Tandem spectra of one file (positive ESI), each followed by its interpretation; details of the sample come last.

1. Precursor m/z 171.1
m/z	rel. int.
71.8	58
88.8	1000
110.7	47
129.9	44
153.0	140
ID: Best ion formula, uncertain: C9H19N2O+. This spectrum alone may not be enough to confirm it. RT = 1880 s Collision energy 35.

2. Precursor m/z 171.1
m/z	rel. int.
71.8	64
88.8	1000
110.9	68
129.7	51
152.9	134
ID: Best ion formula, uncertain: C9H19N2O+. This spectrum alone may not be enough to confirm it. RT = 1881 s Collision energy 35.

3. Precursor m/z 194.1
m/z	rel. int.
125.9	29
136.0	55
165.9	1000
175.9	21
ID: Best ion formula, uncertain: C10H12NO3+. This spectrum alone may not be enough to confirm it. RT = 1884 s Collision energy 35.

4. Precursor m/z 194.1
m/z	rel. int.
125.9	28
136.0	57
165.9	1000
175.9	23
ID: Best ion formula, uncertain: C10H12NO3+. This spectrum alone may not be enough to confirm it. RT = 1885 s Collision energy 35.

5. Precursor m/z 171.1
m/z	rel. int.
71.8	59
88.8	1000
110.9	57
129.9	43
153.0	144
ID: Best ion formula, uncertain: C9H19N2O+. This spectrum alone may not be enough to confirm it. RT = 1886 s Collision energy 35.

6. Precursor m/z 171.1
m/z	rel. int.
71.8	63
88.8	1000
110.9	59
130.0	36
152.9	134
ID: Best ion formula, uncertain: C9H19N2O+. This spectrum alone may not be enough to confirm it. RT = 1887 s Collision energy 35.

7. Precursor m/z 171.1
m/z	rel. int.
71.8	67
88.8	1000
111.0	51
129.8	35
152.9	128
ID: Best ion formula, uncertain: C9H19N2O+. This spectrum alone may not be enough to confirm it. RT = 1889 s Collision energy 35.

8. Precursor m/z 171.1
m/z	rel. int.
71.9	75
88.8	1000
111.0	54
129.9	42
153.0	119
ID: Best ion formula, uncertain: C9H19N2O+. This spectrum alone may not be enough to confirm it. RT = 1891 s Collision energy 35.

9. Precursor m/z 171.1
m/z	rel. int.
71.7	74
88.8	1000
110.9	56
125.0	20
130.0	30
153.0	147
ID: Best ion formula, uncertain: C9H19N2O+. This spectrum alone may not be enough to confirm it. RT = 1893 s Collision energy 35.

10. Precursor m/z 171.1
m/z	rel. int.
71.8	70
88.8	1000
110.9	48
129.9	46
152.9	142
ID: Best ion formula, uncertain: C9H19N2O+. This spectrum alone may not be enough to confirm it. RT = 1895 s Collision energy 35.

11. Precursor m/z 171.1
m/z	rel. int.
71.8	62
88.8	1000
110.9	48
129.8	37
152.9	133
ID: Best ion formula, uncertain: C9H19N2O+. This spectrum alone may not be enough to confirm it. RT = 1897 s Collision energy 35.

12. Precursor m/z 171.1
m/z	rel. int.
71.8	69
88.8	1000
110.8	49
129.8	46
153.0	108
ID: Best ion formula, uncertain: C9H19N2O+. This spectrum alone may not be enough to confirm it. RT = 1899 s Collision energy 35.

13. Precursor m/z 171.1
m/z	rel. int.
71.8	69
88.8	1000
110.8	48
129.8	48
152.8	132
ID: Best ion formula, uncertain: C9H19N2O+. This spectrum alone may not be enough to confirm it. RT = 1900 s Collision energy 35.

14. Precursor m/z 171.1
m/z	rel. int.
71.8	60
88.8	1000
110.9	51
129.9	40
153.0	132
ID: Best ion formula, uncertain: C9H19N2O+. This spectrum alone may not be enough to confirm it. RT = 1902 s Collision energy 35.

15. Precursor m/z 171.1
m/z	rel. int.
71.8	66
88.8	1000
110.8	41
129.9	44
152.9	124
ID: Best ion formula, uncertain: C9H19N2O+. This spectrum alone may not be enough to confirm it. RT = 1904 s Collision energy 35.

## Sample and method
Species named by the depositors: Solanum lycopersicum
Instrument: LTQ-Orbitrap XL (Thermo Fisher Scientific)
Run details: dev stage: stage 2 fruit; organism: Solanum lycopersicum; tissue: fruit
Data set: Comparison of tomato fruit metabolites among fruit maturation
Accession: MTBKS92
